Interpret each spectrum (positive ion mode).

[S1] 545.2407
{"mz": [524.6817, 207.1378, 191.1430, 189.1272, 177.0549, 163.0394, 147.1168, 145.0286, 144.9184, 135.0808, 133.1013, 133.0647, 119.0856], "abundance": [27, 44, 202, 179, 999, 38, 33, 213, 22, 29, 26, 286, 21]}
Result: Best ion formula, uncertain: C29H37O10+. It comes off at 197 s.
Assigned peaks: m/z 133.0647 C9H9O+; m/z 145.0286 C9H5O2+; m/z 177.0549 C10H9O3+; m/z 189.1272 C13H17O+; m/z 191.1430 C13H19O+; m/z 207.1378 C13H19O2+

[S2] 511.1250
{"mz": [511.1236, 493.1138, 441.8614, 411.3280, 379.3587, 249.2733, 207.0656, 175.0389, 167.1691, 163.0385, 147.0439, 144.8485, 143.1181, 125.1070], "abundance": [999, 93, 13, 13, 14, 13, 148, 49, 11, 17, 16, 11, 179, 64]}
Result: Neutral losses: H2O to 493.1138. By mass alone: 143.1181 C7H15N2O+, 125.1070 C7H13N2+. Candidate ion formulas, none certain: C27H19N4O7+ 0.12. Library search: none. It comes off at 147 s.

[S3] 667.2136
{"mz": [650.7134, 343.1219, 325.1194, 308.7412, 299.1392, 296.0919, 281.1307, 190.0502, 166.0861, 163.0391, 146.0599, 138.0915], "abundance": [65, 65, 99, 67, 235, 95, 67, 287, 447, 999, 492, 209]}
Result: Best ion formula, uncertain: C31H37O16+. What was isolated is the M+2 isotope of that ion. It comes off at 165 s.

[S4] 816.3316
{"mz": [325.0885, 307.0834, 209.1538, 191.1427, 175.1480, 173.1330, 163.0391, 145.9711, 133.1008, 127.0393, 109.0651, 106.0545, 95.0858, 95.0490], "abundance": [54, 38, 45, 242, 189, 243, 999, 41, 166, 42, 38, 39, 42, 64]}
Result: By mass alone: 173.1330 C13H17+, 133.1008 C10H13+, 95.0490 C6H7O+. No formula scored well. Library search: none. It comes off at 177 s.

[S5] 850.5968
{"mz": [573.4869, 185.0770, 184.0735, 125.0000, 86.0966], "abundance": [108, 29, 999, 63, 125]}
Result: Likely formula C48H84NO9P ([M+H]+, ion C48H85NO9P+). Likely class: Glycerophospholipids. It comes off at 331 s.
Assigned peaks: m/z 86.0966 C5H12N+; m/z 125.0000 C2H6O4P+; m/z 184.0735 C5H15NO4P+; m/z 573.4869 C37H65O4+

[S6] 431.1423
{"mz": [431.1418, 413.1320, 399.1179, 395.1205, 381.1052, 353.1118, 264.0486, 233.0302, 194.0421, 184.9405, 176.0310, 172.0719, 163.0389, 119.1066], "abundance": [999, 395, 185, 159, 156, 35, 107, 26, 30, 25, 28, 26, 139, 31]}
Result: Neutral losses: H2O to 413.1320, 2 H2O to 395.1205. Candidate ion formulas, none certain: C19H24N2NaO8+ 0.60. Top candidate: [M+Na]+ of C19H24N2O8. If C19H24N2NaO8+: peaks explained: 413.1320 C19H22N2NaO7+, 399.1179 C18H20N2NaO7+, 353.1118 C17H18N2NaO5+, 264.0486 C10H11NNaO6+, 233.0302 C8H9O8+, 194.0421 C7H9NNaO4+, 176.0310 C7H7NNaO3+, 163.0389 C9H7O3+, 119.1066 C6H15O2+. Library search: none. It comes off at 124 s.

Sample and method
Source: Cucumis melo
Acquired on: Q Exactive
This injection: material: leaf 4; treatment: Pseudomonas 1606
Title: bacterized plants
Tags: Bacterized plants
